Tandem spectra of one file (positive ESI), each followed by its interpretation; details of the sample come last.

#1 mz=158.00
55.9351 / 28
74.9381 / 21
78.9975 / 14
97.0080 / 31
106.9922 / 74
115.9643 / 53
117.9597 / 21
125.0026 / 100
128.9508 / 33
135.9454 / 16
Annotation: Reads as inorganic or metal-containing ion. Eluted at 4.7 min.

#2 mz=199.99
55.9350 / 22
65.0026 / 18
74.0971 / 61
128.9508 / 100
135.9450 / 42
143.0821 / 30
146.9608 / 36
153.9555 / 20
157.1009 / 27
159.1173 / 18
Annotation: Likely iron adduct ion: FeC4H13O3Cl+. Eluted at 4.8 min.

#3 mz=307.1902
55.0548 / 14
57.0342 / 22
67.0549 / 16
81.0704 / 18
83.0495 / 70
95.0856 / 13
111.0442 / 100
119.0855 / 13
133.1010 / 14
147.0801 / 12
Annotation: Low-mass fragments fit 119.0855 C9H11+, 95.0856 C7H11+, 83.0495 C5H7O+, 81.0704 C6H9+, 67.0549 C5H7+, 57.0342 C3H5O+, 55.0548 C4H7+. No formula scored well. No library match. Eluted at 4.5 min.

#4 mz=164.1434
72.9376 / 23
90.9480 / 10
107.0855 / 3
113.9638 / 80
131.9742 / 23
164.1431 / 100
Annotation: Reads as inorganic or metal-containing ion. Eluted at 4.8 min.

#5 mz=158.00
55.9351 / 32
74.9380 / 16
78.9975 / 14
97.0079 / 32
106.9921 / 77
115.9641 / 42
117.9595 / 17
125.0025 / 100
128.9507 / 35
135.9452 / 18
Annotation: Reads as inorganic or metal-containing ion. Eluted at 4.5 min.

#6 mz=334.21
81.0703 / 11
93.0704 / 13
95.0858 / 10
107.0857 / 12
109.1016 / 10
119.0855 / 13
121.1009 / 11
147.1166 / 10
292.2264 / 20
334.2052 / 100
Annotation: Tentative composition C20H29O4+. The selected precursor is its M+1 isotope peak. Eluted at 4.6 min.

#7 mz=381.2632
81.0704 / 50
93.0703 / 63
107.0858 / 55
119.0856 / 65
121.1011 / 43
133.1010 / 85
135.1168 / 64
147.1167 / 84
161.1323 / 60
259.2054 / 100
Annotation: Low-mass fragments fit 161.1323 C12H17+, 147.1167 C11H15+, 119.0856 C9H11+, 107.0858 C8H11+, 93.0703 C7H9+, 81.0704 C6H9+. No formula scored well. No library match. Eluted at 4.6 min.

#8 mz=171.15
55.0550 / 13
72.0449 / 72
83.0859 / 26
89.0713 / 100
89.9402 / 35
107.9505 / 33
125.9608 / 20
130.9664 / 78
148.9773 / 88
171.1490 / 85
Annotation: Low-mass fragments fit 89.0713 C3H9N2O+, 83.0859 C6H11+, 72.0449 C3H6NO+, 55.0550 C4H7+. No formula scored well. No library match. Eluted at 4.8 min.

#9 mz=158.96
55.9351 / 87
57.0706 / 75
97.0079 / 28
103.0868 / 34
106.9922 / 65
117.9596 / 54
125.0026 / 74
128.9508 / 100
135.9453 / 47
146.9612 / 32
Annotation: Reads as inorganic or metal-containing ion. Eluted at 4.5 min.

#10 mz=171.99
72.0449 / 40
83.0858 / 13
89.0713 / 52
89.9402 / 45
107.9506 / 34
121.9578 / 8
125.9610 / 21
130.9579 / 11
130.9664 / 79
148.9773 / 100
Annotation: Reads as inorganic or metal-containing ion. Eluted at 4.6 min.

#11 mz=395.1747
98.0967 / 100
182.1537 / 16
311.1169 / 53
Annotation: Low-mass fragments fit 98.0967 C6H12N+. No formula scored well. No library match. Eluted at 4.6 min.

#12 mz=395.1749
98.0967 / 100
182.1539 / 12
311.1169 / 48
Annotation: Low-mass fragments fit 98.0967 C6H12N+. No formula scored well. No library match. Eluted at 4.7 min.

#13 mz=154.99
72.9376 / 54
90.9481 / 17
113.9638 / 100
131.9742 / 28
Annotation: Reads as inorganic or metal-containing ion. Eluted at 4.7 min.

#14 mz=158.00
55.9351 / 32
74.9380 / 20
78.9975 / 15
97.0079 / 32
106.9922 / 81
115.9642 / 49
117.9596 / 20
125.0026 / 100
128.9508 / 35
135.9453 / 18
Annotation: Reads as inorganic or metal-containing ion. Eluted at 4.6 min.

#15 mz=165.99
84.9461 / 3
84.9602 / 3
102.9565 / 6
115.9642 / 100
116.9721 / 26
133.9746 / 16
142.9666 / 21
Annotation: Reads as inorganic or metal-containing ion. Eluted at 4.8 min.

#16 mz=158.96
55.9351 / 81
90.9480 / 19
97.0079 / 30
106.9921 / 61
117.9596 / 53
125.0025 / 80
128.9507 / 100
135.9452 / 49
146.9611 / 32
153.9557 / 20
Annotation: Reads as inorganic or metal-containing ion. Eluted at 4.6 min.

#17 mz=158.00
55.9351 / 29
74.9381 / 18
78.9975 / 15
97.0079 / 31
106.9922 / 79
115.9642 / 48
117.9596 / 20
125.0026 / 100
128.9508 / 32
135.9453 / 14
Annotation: Reads as inorganic or metal-containing ion. Eluted at 4.7 min.

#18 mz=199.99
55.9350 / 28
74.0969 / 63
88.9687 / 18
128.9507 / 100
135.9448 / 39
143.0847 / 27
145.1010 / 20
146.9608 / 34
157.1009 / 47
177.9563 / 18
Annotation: Likely iron adduct ion: FeC4H13O3Cl+. Eluted at 4.6 min.

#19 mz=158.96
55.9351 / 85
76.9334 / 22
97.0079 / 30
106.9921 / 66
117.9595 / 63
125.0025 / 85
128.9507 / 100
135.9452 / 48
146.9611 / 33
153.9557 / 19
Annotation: Reads as inorganic or metal-containing ion. Eluted at 4.7 min.

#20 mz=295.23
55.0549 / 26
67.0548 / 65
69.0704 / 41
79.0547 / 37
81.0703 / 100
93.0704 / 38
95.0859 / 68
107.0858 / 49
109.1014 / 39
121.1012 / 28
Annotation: Low-mass fragments fit 95.0859 C7H11+, 93.0704 C7H9+, 81.0703 C6H9+, 79.0547 C6H7+, 69.0704 C5H9+, 67.0548 C5H7+, 55.0549 C4H7+. No formula scored well. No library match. Eluted at 4.7 min.

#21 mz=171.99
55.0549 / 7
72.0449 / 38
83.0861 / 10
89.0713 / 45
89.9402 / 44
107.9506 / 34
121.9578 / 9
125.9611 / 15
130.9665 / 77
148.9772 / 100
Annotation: Reads as inorganic or metal-containing ion. Eluted at 4.7 min.

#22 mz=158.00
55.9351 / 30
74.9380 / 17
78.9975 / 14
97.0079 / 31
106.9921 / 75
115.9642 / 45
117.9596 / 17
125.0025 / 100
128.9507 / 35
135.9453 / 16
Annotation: Reads as inorganic or metal-containing ion. Eluted at 4.6 min.

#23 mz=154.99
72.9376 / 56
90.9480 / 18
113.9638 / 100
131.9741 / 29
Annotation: Reads as inorganic or metal-containing ion. Eluted at 4.6 min.

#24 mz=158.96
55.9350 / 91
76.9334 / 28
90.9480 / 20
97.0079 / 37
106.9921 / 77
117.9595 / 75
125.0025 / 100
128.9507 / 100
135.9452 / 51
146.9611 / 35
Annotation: Likely calcium adduct ion: CaC4H2NO2Na+. Eluted at 4.8 min.

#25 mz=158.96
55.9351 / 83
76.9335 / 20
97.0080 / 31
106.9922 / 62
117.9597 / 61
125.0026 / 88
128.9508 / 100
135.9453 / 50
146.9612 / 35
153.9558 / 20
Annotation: Reads as inorganic or metal-containing ion. Eluted at 4.7 min.

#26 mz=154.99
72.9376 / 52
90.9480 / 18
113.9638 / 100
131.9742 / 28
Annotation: Reads as inorganic or metal-containing ion. Eluted at 4.5 min.

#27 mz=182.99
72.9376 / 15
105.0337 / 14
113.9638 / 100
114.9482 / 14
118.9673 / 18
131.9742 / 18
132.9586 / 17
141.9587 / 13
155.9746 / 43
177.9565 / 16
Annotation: Reads as inorganic or metal-containing ion. Eluted at 4.7 min.

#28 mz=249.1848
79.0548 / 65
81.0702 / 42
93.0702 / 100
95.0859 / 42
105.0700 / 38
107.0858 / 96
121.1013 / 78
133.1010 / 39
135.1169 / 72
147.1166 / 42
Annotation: Low-mass fragments fit 147.1166 C11H15+, 107.0858 C8H11+, 105.0700 C8H9+, 95.0859 C7H11+, 93.0702 C7H9+, 81.0702 C6H9+, 79.0548 C6H7+. No formula scored well. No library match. Eluted at 4.7 min.

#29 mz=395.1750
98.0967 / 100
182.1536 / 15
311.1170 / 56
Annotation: Low-mass fragments fit 98.0967 C6H12N+. No formula scored well. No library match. Eluted at 4.7 min.

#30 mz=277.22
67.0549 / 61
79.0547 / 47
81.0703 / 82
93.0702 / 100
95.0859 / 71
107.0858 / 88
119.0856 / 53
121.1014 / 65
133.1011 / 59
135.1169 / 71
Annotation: Low-mass fragments fit 67.0549 C5H7+. No formula scored well. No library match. Eluted at 4.7 min.

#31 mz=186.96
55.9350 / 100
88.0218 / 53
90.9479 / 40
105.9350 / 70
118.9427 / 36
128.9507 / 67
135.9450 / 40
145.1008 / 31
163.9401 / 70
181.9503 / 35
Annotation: Reads as inorganic or metal-containing ion. Eluted at 4.6 min.

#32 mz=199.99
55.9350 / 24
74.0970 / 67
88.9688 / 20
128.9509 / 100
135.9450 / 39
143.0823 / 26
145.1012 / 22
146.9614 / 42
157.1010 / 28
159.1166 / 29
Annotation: Likely iron adduct ion: FeC4H13O3Cl+. Eluted at 4.7 min.

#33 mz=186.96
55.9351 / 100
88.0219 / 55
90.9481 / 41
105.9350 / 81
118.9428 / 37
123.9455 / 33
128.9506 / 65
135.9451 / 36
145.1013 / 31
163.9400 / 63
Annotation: Reads as inorganic or metal-containing ion. Eluted at 4.8 min.

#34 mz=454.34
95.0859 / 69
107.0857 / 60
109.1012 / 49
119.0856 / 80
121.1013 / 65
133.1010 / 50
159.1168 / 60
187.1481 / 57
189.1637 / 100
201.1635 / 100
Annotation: Composition C30H45O3+; not identified further. The selected precursor is its M+1 isotope peak. Eluted at 4.5 min.

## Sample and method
Sample origin: Euphorbiaceae
MS platform: Q-Exactive Plus
Preparation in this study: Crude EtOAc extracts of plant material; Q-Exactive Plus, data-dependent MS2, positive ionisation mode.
Setting: New Caledonia
Extract: ethyl acetate
Material: plant crude extract
Method: Q-Exactive Plus, ddMS2, positive mode
Title: New Caledonian Euphorbiaceae part1
Repository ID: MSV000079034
